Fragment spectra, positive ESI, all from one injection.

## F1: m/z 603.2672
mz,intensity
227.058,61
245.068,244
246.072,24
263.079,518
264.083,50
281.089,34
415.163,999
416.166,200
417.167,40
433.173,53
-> Formula candidates: C32H40N2NaO8+, score 0.08. tR 3.5 min.

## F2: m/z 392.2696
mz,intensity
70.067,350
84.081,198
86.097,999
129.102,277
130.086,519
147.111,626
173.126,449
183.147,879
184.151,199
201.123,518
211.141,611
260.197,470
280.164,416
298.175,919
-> Fragments with one fitting formula: 129.102 C6H13N2O+, 86.097 C5H12N+, 84.081 C5H10N+. tR 3.6 min.

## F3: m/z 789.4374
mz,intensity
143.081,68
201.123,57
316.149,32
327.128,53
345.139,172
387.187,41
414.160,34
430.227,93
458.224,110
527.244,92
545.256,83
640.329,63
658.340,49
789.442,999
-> Fragments with one fitting formula: 143.081 C6H11N2O2+. tR 3.7 min.

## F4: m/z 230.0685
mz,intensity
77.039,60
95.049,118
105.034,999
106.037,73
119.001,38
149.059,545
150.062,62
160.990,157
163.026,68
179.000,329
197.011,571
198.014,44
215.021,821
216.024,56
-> Fragments with one fitting formula: 95.049 C6H7O+, 77.039 C6H5+. tR 3.7 min.

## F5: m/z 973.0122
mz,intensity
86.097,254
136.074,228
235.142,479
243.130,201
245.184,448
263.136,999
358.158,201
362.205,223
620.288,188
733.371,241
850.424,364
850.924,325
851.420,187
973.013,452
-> Fragments with one fitting formula: 86.097 C5H12N+. tR 4.0 min.

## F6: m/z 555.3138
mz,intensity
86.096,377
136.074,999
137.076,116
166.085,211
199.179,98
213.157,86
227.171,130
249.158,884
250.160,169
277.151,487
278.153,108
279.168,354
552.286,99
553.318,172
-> Ion C30H43N4O6+, likely [M+H]+ of C30H42N4O6; structure open. This scan alone may not settle the call. Confidence 0.91. tR 4.2 min.
Annotated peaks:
  279.168 C15H23N2O3+
  249.158 C14H21N2O2+
  199.179 C11H23N2O+
  136.074 C8H10NO+
  86.096 C5H12N+
Structure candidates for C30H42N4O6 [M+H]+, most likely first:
  CC(C)CC(NC(=O)C(N)Cc1ccc(O)cc1)C(=O)NC(CC(C)C)C(=O)NC(Cc1ccccc1)C(=O)O (0.28)
  CCC(C)C(NC(=O)C(N)Cc1ccc(O)cc1)C(=O)NC(CC(C)C)C(=O)NC(Cc1ccccc1)C(=O)O (in silico) (0.05)
  not listed (0.67)

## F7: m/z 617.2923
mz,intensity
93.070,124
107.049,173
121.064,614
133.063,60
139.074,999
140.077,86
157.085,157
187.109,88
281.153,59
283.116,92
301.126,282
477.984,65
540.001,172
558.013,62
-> Best ion formula, uncertain: C33H45O11+. This scan alone may not settle the call. Confidence 0.75. tR 4.2 min.
Annotated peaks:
  301.126 C14H21O7+
  283.116 C14H19O6+
  281.153 C19H21O2+
  157.085 C8H13O3+
  139.074 C8H11O2+
  121.064 C8H9O+
  107.049 C7H7O+
  93.070 C7H9+

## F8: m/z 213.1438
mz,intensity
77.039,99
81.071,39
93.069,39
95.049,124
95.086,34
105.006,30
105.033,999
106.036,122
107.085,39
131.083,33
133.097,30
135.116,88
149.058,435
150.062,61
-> Not annotated. tR 4.4 min.

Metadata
Source: Homo sapiens
Instrument: maXis
Preparation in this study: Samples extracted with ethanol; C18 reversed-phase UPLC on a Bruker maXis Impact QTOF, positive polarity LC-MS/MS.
Material: oral cavity swab
Method: C18 RP-UPLC maXis Impact positive mode
Clinical group: healthy late preterm infant
Repository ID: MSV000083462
